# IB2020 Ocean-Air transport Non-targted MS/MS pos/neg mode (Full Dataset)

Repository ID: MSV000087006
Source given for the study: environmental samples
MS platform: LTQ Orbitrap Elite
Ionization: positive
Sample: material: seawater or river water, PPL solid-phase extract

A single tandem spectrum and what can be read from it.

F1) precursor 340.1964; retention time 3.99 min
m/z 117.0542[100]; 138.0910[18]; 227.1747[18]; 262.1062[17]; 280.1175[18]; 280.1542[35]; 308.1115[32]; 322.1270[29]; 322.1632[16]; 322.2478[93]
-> Ion formula probably C14H30NO8+. This scan alone may not settle the call.
